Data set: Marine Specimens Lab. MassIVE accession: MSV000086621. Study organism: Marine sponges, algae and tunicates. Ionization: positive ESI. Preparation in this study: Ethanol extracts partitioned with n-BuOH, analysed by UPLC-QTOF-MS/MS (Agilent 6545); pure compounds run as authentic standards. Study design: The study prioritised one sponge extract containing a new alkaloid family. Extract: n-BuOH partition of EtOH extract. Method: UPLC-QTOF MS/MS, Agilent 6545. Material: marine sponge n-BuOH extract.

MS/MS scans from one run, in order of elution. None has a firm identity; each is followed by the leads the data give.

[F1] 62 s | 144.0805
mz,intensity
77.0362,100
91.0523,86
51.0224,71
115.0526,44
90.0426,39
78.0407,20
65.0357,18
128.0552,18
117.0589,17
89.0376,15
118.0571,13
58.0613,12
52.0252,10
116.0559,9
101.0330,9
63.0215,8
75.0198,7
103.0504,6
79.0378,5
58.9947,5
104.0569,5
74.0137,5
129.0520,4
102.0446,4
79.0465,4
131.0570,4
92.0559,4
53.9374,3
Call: Ion formula probably C10H10N+. This scan alone may not settle the call. Much of the strong signal is not assigned to this ion.

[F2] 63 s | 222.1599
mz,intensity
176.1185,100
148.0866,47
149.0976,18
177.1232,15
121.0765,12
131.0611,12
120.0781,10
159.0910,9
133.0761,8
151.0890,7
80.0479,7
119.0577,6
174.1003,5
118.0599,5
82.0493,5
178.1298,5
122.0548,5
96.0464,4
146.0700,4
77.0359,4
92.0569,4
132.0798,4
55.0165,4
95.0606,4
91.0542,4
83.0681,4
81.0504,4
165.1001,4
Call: C12H20N3O+; most likely C12H19N3O as [M+H]+. No structure assigned.
Peaks:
  80.0479: C5H6N+ loss of C7H14N2O
  121.0765: C7H9N2+ loss of C5H11NO
  132.0798: C9H10N+ loss of C3H10N2O
  133.0761: C8H9N2+ loss of C4H11NO
  148.0866: C8H10N3+ loss of C4H10O
  159.0910: C10H11N2+ loss of C2H9NO
  176.1185: C10H14N3+ loss of C2H6O

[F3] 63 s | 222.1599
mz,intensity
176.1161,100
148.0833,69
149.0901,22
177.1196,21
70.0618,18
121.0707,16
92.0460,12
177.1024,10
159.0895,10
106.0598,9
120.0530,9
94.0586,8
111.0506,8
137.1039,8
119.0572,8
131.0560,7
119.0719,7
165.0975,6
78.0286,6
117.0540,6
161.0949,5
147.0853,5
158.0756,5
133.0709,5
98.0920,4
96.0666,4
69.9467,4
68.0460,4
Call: Ion formula probably C12H20N3O+. This scan alone may not settle the call. Much of the strong signal is not assigned to this ion.

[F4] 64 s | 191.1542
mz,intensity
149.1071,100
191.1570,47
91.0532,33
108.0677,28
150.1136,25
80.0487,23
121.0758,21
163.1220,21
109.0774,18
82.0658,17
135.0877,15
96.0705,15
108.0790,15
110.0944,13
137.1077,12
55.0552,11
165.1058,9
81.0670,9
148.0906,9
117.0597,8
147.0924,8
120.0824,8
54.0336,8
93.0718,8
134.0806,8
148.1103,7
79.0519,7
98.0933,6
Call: Ion formula probably C12H19N2+.
Peaks:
  54.0336: C3H4N+ loss of C9H15N
  55.0552: C4H7+ loss of C8H12N2
  80.0487: C5H6N+ loss of C7H13N
  82.0658: C5H8N+ loss of C7H11N
  91.0532: C7H7+ loss of C5H12N2
  121.0758: C7H9N2+ loss of C5H10
  137.1077: C8H13N2+ loss of C4H6
  147.0924: C9H11N2+ loss of C3H8
  149.1071: C9H13N2+ loss of C3H6
  163.1220: C10H15N2+ loss of C2H4

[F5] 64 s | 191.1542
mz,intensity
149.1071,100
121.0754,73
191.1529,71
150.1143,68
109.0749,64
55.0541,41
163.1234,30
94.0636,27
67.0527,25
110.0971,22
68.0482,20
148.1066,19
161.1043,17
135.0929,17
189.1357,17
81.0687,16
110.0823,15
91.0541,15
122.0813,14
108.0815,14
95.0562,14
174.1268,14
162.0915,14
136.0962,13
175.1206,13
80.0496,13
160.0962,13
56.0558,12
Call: Ion formula probably C12H19N2+.
Peaks:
  55.0541: C4H7+ loss of C8H12N2
  67.0527: C5H7+ loss of C7H12N2
  68.0482: C4H6N+ loss of C8H13N
  80.0496: C5H6N+ loss of C7H13N
  81.0687: C6H9+ loss of C6H10N2
  91.0541: C7H7+ loss of C5H12N2
  94.0636: C6H8N+ loss of C6H11N
  108.0815: C7H10N+ loss of C5H9N
  109.0749: C6H9N2+ loss of C6H10
  110.0971: C7H12N+ loss of C5H7N
  121.0754: C7H9N2+ loss of C5H10
  135.0929: C8H11N2+ loss of C4H8
  149.1071: C9H13N2+ loss of C3H6
  163.1234: C10H15N2+ loss of C2H4
  174.1268: C12H16N+ loss of NH3
  191.1529: C12H19N2+ precursor

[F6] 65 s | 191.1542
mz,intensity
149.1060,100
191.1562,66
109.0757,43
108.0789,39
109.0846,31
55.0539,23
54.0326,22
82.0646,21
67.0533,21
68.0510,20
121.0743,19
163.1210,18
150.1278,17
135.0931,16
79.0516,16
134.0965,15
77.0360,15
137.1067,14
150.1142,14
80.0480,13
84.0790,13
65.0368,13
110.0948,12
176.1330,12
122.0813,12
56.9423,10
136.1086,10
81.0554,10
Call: Precursor loses C4H8 to 135.0931. By mass alone: 150.1278 C10H16N+, 134.0965 C9H12N+, 55.0539 C4H7+, 54.0326 C3H4N+.

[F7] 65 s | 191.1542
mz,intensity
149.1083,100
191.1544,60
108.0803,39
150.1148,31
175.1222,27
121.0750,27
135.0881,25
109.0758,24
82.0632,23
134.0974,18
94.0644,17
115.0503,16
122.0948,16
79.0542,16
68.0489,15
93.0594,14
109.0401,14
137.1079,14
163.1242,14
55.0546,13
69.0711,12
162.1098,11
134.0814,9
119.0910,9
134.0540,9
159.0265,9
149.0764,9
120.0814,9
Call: Ion formula probably C12H19N2+. The call may need more than this one scan.
Peaks:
  55.0546: C4H7+ loss of C8H12N2
  68.0489: C4H6N+ loss of C8H13N
  69.0711: C5H9+ loss of C7H10N2
  79.0542: C6H7+ loss of C6H12N2
  94.0644: C6H8N+ loss of C6H11N
  108.0803: C7H10N+ loss of C5H9N
  109.0758: C6H9N2+ loss of C6H10
  120.0814: C8H10N+ loss of C4H9N
  121.0750: C7H9N2+ loss of C5H10
  122.0948: C8H12N+ loss of C4H7N
  134.0974: C9H12N+ loss of C3H7N
  137.1079: C8H13N2+ loss of C4H6
  149.1083: C9H13N2+ loss of C3H6
  163.1242: C10H15N2+ loss of C2H4
  175.1222: C11H15N2+ loss of CH4
  191.1544: C12H19N2+ precursor

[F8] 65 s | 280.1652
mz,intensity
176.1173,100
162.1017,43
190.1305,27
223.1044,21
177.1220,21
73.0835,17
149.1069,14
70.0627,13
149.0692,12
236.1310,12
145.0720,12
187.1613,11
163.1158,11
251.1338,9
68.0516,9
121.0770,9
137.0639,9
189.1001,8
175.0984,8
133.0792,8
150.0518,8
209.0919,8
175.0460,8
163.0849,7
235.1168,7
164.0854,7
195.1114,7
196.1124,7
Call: Ion formula probably C14H22N3O3+.
Peaks:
  121.0770: C7H9N2+ loss of C7H13NO3
  149.0692: C8H9N2O+ loss of C6H13NO2
  149.1069: C9H13N2+ loss of C5H9NO3
  162.1017: C9H12N3+ loss of C5H10O3
  163.0849: C9H11N2O+ loss of C5H11NO2
  176.1173: C10H14N3+ loss of C4H8O3
  195.1114: C10H15N2O2+ loss of C4H7NO
  209.0919: C10H13N2O3+ loss of C4H9N
Candidates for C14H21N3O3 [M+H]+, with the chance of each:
  COCCN(CC(=O)O)c1ncnc2c1CCCCC2 (0.13)
  not listed (0.87)

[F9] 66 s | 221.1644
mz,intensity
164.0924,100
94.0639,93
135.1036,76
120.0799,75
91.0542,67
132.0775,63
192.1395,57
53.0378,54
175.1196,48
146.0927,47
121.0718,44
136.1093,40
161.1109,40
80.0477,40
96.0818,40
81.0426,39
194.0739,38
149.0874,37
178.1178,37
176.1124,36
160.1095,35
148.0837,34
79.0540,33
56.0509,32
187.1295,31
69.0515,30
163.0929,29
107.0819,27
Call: By mass alone: 96.0818 C6H10N+, 91.0542 C7H7+, 56.0509 C3H6N+.

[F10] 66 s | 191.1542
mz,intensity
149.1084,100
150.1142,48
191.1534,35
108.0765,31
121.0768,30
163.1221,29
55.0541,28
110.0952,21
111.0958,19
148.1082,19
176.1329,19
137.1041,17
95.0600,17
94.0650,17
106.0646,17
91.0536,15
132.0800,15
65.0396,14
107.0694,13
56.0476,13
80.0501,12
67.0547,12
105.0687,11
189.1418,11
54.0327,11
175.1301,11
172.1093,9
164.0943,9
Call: Ion formula probably C12H19N2+. The call may need more than this one scan.
Peaks:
  54.0327: C3H4N+ loss of C9H15N
  55.0541: C4H7+ loss of C8H12N2
  65.0396: C5H5+ loss of C7H14N2
  67.0547: C5H7+ loss of C7H12N2
  80.0501: C5H6N+ loss of C7H13N
  91.0536: C7H7+ loss of C5H12N2
  94.0650: C6H8N+ loss of C6H11N
  95.0600: C5H7N2+ loss of C7H12
  105.0687: C8H9+ loss of C4H10N2
  106.0646: C7H8N+ loss of C5H11N
  110.0952: C7H12N+ loss of C5H7N
  121.0768: C7H9N2+ loss of C5H10
  132.0800: C9H10N+ loss of C3H9N
  149.1084: C9H13N2+ loss of C3H6
  163.1221: C10H15N2+ loss of C2H4
  191.1534: C12H19N2+ precursor

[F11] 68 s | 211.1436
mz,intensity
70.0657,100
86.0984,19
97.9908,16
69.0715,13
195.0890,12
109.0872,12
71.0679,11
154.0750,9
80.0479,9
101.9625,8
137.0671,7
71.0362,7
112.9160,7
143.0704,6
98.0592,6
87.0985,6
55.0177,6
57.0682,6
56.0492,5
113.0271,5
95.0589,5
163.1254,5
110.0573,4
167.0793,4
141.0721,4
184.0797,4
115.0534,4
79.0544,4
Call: C11H19N2O2+; most likely C11H18N2O2 as [M+H]+. No structure assigned. Likely class: Carboxylic acids and derivatives.
Peaks:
  55.0177: C3H3O+ loss of C8H16N2O
  56.0492: C3H6N+ loss of C8H13NO2
  70.0657: C4H8N+ loss of C7H11NO2
  80.0479: C5H6N+ loss of C6H13NO2
  95.0589: C5H7N2+ loss of C6H12O2
  98.0592: C5H8NO+ loss of C6H11NO
  115.0534: C9H7+ loss of C2H12N2O2
Candidates, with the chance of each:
  Cyclo(proline-leucine), CC(C)CC1NC(=O)C2CCCN2C1=O as [M+H]+ (0.24)
  Pro-ile, CCC(C)C(NC(=O)C1CCCN1)C(=O)O as [M+H-H2O]+ (0.14)
  not listed (0.62)

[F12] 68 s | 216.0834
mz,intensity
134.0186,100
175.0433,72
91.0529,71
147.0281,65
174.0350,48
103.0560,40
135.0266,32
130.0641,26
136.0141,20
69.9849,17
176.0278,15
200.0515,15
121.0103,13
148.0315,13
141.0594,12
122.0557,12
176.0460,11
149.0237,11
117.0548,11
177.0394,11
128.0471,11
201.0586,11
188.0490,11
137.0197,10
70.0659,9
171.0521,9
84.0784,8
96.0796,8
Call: Ion formula probably C13H14NS+.
Peaks:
  70.0659: C4H8N+ loss of C9H6S
  91.0529: C7H7+ loss of C6H7NS
  96.0796: C6H10N+ loss of C7H4S
  121.0103: C7H5S+ loss of C6H9N
  130.0641: C9H8N+ loss of C4H6S
  135.0266: C8H7S+ loss of C5H7N
  200.0515: C12H10NS+ loss of CH4

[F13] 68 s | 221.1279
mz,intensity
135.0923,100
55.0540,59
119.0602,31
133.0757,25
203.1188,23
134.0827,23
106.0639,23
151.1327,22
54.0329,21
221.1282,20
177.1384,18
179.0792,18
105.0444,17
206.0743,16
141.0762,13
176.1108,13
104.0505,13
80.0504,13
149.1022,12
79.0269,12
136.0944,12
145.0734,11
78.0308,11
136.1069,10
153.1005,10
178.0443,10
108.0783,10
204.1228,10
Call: Ion formula probably C12H17N2O2+.
Peaks:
  54.0329: C3H4N+ loss of C9H13NO2
  55.0540: C4H7+ loss of C8H10N2O2
  80.0504: C5H6N+ loss of C7H11NO2
  104.0505: C7H6N+ loss of C5H11NO2
  105.0444: C6H5N2+ loss of C6H12O2
  106.0639: C7H8N+ loss of C5H9NO2
  119.0602: C7H7N2+ loss of C5H10O2
  133.0757: C8H9N2+ loss of C4H8O2
  135.0923: C8H11N2+ loss of C4H6O2
  177.1384: C11H17N2+ loss of CO2
  203.1188: C12H15N2O+ loss of H2O
  221.1282: C12H17N2O2+ precursor

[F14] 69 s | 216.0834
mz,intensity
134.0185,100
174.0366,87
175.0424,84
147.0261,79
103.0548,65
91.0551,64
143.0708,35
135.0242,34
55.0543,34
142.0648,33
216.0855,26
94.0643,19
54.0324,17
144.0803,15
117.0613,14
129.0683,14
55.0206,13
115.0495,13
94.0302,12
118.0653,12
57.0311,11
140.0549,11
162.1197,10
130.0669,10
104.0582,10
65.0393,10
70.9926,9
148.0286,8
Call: Ion formula probably C13H14NS+.
Peaks:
  54.0324: C3H4N+ loss of C10H10S
  55.0543: C4H7+ loss of C9H7NS
  65.0393: C5H5+ loss of C8H9NS
  91.0551: C7H7+ loss of C6H7NS
  94.0643: C6H8N+ loss of C7H6S
  103.0548: C8H7+ loss of C5H7NS
  118.0653: C8H8N+ loss of C5H6S
  129.0683: C10H9+ loss of C3H5NS
  142.0648: C10H8N+ loss of C3H6S
  144.0803: C10H10N+ loss of C3H4S
  147.0261: C9H7S+ loss of C4H7N
  174.0366: C10H8NS+ loss of C3H6
  216.0855: C13H14NS+ precursor

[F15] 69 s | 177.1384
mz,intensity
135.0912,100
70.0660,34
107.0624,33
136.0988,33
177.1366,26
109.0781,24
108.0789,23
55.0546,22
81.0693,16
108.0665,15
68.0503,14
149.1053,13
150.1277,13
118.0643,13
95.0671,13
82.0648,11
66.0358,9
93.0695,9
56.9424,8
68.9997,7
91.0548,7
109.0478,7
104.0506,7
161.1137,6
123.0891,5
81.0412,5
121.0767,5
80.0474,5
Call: C11H17N2+; most likely C11H16N2 as [M+H]+. No structure assigned.
Peaks:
  55.0546: C4H7+ loss of C7H10N2
  68.0503: C4H6N+ loss of C7H11N
  70.0660: C4H8N+ loss of C7H9N
  81.0693: C6H9+ loss of C5H8N2
  82.0648: C5H8N+ loss of C6H9N
  91.0548: C7H7+ loss of C4H10N2
  93.0695: C7H9+ loss of C4H8N2
  104.0506: C7H6N+ loss of C4H11N
  118.0643: C8H8N+ loss of C3H9N
  121.0767: C7H9N2+ loss of C4H8
  135.0912: C8H11N2+ loss of C3H6
  150.1277: C10H16N+ loss of HCN
  177.1366: C11H17N2+ precursor
